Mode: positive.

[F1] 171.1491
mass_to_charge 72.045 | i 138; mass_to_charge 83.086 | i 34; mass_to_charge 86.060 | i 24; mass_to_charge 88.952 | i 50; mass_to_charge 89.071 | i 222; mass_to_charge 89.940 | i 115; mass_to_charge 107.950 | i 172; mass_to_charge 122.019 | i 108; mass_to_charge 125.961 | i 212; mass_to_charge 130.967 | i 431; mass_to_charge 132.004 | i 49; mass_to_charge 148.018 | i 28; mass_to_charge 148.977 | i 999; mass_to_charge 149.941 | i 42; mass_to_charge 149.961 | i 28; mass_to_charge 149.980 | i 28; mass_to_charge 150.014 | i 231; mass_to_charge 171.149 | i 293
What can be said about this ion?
Best ion formula, uncertain: C9H19N2O+. Much of the strong signal is not assigned to this ion. It comes off at 111 s.

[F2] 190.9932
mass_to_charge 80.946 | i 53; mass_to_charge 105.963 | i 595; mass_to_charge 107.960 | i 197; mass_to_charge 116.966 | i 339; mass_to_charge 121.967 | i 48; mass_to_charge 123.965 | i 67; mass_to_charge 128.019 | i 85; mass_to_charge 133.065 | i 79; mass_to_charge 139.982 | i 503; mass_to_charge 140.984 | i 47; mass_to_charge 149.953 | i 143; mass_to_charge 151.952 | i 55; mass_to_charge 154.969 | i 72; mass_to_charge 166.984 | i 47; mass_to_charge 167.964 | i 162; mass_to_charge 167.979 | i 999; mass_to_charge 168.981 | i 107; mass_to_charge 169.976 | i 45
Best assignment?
Reads as inorganic or metal-containing ion. (p = 0.80). It comes off at 111 s.

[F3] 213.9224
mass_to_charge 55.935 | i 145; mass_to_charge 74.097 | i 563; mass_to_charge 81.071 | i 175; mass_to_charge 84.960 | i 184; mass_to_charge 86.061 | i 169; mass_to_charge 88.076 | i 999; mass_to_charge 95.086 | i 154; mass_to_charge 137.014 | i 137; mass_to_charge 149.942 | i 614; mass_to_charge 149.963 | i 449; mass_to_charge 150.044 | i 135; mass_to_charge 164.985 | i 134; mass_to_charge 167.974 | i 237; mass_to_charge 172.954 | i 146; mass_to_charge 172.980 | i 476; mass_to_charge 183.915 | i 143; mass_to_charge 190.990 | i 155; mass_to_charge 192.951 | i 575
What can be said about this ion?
Reads as inorganic or metal-containing ion. (p = 0.80). It comes off at 110 s.

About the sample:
Mass spectrometer: Q Exactive
Sample metadata: method: C18 RP-UHPLC, positive mode, Q Exactive; run type: blank
Project: ONR HumanStudy
